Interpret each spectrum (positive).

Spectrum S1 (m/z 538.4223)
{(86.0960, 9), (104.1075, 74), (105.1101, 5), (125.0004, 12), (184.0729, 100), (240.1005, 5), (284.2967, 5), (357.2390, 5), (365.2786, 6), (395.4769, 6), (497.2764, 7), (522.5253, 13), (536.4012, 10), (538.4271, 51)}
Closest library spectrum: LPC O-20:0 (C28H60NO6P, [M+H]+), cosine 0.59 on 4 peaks; too weak to name it. Tentative formulas, best first: C28H61NO6P+ (54% of fragment height). Small ions: 104.1075 C5H14NO+, 86.0960 C5H12N+. Often a marker: 104.1075 (choline); isomers are possible. Retention time: 504 s.

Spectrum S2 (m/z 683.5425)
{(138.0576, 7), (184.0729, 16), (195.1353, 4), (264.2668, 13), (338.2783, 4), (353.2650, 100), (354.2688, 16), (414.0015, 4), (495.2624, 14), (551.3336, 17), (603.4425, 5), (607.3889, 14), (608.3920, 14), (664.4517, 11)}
Composition C38H76NaO8+; not identified further. This scan alone may not settle the call. (p = 0.93). Retention time: 504 s.
Peak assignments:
- m/z 195.1353 C10H20NaO2+
- m/z 353.2650 C19H38NaO4+

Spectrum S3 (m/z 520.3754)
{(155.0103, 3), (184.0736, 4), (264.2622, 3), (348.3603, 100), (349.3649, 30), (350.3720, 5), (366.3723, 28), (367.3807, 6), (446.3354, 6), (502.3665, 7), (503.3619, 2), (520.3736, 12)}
Tentative composition C27H55NO6P+. This scan alone may not settle the call. Retention time: 505 s.

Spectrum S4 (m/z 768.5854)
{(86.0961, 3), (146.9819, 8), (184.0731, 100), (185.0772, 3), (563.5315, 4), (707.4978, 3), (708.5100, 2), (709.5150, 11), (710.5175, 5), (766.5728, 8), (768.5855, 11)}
Tentative composition C44H83NO7P+. This scan alone may not settle the call. (p = 0.67). Retention time: 509 s.
Peak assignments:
- m/z 709.5150 C41H74O7P+ (loss of C3H9N)
- m/z 768.5855 C44H83NO7P+ precursor

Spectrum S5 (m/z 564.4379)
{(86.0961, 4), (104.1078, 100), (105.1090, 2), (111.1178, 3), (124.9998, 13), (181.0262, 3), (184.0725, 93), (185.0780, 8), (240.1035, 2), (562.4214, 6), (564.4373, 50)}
Tentatively the lipid LPC O-22:1 (C30H62NO6P, [M+H]+). (p = 0.94). Retention time: 510 s.
Peak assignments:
- m/z 86.0961 C5H12N+
- m/z 104.1078 C5H14NO+
- m/z 124.9998 C2H6O4P+
- m/z 564.4373 C30H63NO6P+ precursor

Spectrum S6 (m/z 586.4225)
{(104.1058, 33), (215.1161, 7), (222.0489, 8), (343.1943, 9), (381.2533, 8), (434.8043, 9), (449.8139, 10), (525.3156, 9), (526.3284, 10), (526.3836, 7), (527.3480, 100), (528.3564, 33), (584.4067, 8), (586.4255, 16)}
Tentatively the lipid LPC O-22:1 (C30H62NO6P, [M+Na]+). This scan alone may not settle the call. (p = 0.67). Retention time: 510 s.
Peak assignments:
- m/z 381.2533 C20H39NaO3P+
- m/z 527.3480 C27H53NaO6P+ (loss of C3H9N)
- m/z 586.4255 C30H62NNaO6P+ precursor

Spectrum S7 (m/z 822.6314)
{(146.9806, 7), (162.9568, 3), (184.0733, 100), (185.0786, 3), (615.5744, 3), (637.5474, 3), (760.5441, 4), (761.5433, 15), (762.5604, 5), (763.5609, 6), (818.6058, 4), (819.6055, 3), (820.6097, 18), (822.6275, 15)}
Probably PC O-40:5, C48H88NO7P, as [M+H]+. This scan alone may not settle the call. (p = 0.71). Retention time: 513 s.
Peak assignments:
- m/z 763.5609 C45H80O7P+ (loss of C3H9N)
- m/z 822.6275 C48H89NO7P+ precursor

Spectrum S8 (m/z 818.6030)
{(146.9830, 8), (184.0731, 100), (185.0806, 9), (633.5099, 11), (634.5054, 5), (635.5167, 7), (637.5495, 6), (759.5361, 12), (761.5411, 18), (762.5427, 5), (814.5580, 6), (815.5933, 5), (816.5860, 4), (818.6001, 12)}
Ion C48H85NO7P+, likely [M+H]+ of C48H84NO7P; structure open. Class: Glycerophospholipids. (p = 0.81). Retention time: 513 s.
Peak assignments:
- m/z 185.0806 C9H13O4+
- m/z 759.5361 C45H76O7P+ (loss of C3H9N)
- m/z 818.6001 C48H85NO7P+ precursor

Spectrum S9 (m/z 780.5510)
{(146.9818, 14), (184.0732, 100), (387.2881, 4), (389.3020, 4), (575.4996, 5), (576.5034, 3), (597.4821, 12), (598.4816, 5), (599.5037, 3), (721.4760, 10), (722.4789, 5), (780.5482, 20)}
Tentative composition C42H80NNaO8P+. (p = 0.62). Retention time: 514 s.
Peak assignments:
- m/z 146.9818 C2H5NaO4P+
- m/z 575.4996 C35H68NaO4+
- m/z 721.4760 C39H71NaO8P+ (loss of C3H9N)
- m/z 780.5482 C42H80NNaO8P+ precursor

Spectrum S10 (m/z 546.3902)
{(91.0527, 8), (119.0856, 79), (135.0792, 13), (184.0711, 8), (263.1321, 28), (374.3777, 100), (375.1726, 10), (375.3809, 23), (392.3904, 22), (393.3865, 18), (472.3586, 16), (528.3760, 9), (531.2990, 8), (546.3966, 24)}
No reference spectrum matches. No confident formula. Small ions: 119.0856 C9H11+. Retention time: 515 s.

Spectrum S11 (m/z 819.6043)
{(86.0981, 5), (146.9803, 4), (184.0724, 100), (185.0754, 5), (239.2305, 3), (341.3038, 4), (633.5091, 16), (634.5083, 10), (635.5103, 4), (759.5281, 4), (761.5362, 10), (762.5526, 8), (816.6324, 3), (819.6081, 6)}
Tentative composition C48H85NO7P+. What was isolated is the M+1 isotope of that ion. (p = 0.70). Retention time: 523 s.

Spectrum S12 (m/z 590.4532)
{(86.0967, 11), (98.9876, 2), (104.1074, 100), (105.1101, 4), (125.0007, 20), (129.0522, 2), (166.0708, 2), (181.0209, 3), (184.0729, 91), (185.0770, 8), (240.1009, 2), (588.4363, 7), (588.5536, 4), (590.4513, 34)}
Tentatively the lipid LPC O-24:2 (C32H64NO6P, [M+H]+). (p = 0.52). Retention time: 524 s.
Peak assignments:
- m/z 86.0967 C5H12N+
- m/z 104.1074 C5H14NO+
- m/z 125.0007 C2H6O4P+
- m/z 590.4513 C32H65NO6P+ precursor

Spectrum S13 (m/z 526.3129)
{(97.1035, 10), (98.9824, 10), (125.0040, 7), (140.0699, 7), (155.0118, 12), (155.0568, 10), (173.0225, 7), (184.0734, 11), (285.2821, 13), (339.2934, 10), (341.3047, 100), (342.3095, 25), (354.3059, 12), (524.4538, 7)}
Probably LPS 18:0, C24H48NO9P, as [M+H]+. (p = 0.74). Retention time: 524 s.
Peak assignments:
- m/z 140.0699 C7H10NO2+
- m/z 341.3047 C21H41O3+ (loss of C3H8NO6P)

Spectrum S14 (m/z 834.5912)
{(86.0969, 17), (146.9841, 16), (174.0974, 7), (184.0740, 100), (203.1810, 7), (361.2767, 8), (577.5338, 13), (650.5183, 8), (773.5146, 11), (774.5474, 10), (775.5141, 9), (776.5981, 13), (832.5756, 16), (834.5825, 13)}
Tentatively the lipid PC 40:7 (C48H82NO8P, [M+H]+). What was isolated is the M+2 isotope of that ion. (p = 0.54). Retention time: 529 s.

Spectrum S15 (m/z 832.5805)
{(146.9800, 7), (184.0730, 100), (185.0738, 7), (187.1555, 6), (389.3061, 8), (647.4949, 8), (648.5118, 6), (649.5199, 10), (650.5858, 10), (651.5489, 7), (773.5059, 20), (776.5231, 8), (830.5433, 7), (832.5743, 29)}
Tentative composition C48H83NO8P+. (p = 0.56). Retention time: 537 s.
Peak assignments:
- m/z 389.3061 C25H41O3+
- m/z 649.5199 C43H69O4+ (loss of C5H14NO4P)
- m/z 776.5231 C44H75NO8P+ (loss of C4H8)

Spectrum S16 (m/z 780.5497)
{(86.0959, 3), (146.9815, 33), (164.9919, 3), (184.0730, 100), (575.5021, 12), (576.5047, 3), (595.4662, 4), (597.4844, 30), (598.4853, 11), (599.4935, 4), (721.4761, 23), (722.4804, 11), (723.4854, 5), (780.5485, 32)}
Tentative composition C42H80NNaO8P+. (p = 0.62). Retention time: 543 s.
Peak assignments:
- m/z 146.9815 C2H5NaO4P+
- m/z 721.4761 C39H71NaO8P+ (loss of C3H9N)
- m/z 780.5485 C42H80NNaO8P+ precursor

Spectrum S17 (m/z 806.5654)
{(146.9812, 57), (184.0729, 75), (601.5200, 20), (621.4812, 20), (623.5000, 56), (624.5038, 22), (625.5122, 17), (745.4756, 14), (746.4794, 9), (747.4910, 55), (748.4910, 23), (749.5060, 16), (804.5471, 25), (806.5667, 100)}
Ion C46H81NO8P+, likely [M+H]+ of C46H80NO8P; structure open. Class: Glycerophospholipids. (p = 0.89). Retention time: 543 s.
Peak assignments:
- m/z 601.5200 C39H69O4+
- m/z 623.5000 C34H72O7P+ (loss of C12H9NO)
- m/z 748.4910 C42H71NO8P+ (loss of C4H10)
- m/z 806.5667 C46H81NO8P+ precursor

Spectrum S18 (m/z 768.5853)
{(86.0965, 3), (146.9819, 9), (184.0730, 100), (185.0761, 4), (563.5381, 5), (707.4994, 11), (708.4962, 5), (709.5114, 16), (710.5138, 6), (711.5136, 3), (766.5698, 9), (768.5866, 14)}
Ion C44H83NO7P+, likely [M+H]+ of C44H82NO7P; structure open. This scan alone may not settle the call. (p = 0.71). Retention time: 544 s.
Peak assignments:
- m/z 563.5381 C37H71O3+
- m/z 768.5866 C44H83NO7P+ precursor

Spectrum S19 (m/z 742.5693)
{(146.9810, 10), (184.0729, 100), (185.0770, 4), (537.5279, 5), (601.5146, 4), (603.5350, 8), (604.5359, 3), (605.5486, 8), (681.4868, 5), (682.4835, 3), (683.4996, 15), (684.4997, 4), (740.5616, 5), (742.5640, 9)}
Probably PC O-34:3, C42H80NO7P, as [M+H]+. (p = 0.76). Retention time: 544 s.
Peak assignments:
- m/z 603.5350 C39H71O4+ (loss of C3H10NO3P)
- m/z 605.5486 C39H73O4+ (loss of C3H8NO3P)
- m/z 683.4996 C39H72O7P+ (loss of C3H9N)

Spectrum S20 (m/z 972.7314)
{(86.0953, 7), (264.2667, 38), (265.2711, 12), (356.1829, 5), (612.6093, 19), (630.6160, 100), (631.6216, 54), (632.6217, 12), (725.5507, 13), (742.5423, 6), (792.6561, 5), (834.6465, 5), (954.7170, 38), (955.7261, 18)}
Composition C54H102NO13+; not identified further. This scan alone may not settle the call. Retention time: 552 s.

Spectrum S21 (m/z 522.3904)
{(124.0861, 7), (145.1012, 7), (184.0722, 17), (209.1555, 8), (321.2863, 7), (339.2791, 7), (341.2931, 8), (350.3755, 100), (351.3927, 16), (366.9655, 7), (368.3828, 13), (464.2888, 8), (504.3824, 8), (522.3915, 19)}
Composition C27H57NO6P+; not identified further. Retention time: 555 s.

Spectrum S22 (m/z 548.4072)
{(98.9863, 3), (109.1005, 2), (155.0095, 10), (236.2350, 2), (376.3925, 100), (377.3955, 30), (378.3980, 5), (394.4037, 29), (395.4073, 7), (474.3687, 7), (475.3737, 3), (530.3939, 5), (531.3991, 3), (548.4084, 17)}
Probably LPE O-24:2, C29H58NO6P, as [M+H]+. (p = 0.80). Retention time: 563 s.
Peak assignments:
- m/z 155.0095 C3H8O5P+
- m/z 376.3925 C26H50N+ (loss of C3H9O6P)
- m/z 394.4037 C26H52NO+ (loss of C3H7O5P)
- m/z 474.3687 C26H53NO4P+ (loss of C3H6O2)
- m/z 548.4084 C29H59NO6P+ precursor

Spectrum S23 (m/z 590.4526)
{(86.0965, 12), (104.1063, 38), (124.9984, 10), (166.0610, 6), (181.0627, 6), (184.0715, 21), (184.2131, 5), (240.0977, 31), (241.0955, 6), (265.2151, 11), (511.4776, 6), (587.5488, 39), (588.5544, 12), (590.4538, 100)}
Tentative composition C32H65NO6P+. Retention time: 563 s.

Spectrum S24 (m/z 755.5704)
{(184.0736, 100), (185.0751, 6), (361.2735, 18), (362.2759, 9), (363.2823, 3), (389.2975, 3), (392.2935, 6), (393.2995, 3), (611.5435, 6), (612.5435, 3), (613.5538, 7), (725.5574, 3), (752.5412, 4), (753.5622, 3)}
Ion C42H80N2O7P+, likely [M+H]+ of C42H79N2O7P; structure open. (p = 0.83). Retention time: 565 s.
Peak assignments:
- m/z 361.2735 C23H37O3+

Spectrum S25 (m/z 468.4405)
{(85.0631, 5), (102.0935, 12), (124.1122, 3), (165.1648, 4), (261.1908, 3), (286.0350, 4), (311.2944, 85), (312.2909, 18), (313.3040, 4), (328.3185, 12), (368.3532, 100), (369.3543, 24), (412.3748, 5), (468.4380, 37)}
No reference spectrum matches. Tentative formulas, best first: C29H58NO3+ (44% of fragment height). If right, neutral C29H57NO3, [M+H]+. Under C29H58NO3+: peaks explained: 368.3532 C23H46NO2+, 312.2909 C19H38NO2+, 311.2944 C20H39O2+. Retention time: 566 s.

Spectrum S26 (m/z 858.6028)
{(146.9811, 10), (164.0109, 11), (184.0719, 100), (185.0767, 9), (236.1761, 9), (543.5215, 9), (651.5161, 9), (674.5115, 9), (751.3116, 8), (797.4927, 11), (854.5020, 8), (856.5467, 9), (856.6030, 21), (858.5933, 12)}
Tentative composition C50H85NO8P+. This scan alone may not settle the call. Retention time: 572 s.

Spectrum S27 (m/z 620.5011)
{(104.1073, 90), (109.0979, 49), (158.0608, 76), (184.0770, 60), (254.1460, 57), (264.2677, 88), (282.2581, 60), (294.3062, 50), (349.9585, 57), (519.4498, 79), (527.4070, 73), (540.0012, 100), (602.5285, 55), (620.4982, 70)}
Tentative composition C34H71NO6P+. Retention time: 572 s.

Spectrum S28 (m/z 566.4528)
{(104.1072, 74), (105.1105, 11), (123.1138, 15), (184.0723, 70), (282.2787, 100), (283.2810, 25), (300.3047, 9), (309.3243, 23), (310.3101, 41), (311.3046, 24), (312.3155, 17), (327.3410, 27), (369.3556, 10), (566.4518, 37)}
Probably LPC O-22:0, C30H64NO6P, as [M+H]+. Retention time: 575 s.

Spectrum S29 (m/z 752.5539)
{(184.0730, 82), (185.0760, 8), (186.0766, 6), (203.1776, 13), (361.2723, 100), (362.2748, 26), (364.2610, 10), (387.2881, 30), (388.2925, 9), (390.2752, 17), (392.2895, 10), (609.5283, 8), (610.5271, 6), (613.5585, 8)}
Probably PE O-36:2, C41H80NO7P, as [M+Na]+. Another ion of the same compound would help confirm this. (p = 0.87). Retention time: 576 s.

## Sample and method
Species: Homo sapiens
Instrument: maXis
Material: sputum
Clinical group: cystic fibrosis
Method: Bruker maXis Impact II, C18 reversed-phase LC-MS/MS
Extract: ethyl acetate and methanol
Study: Longitudinal CF Sputum Samples
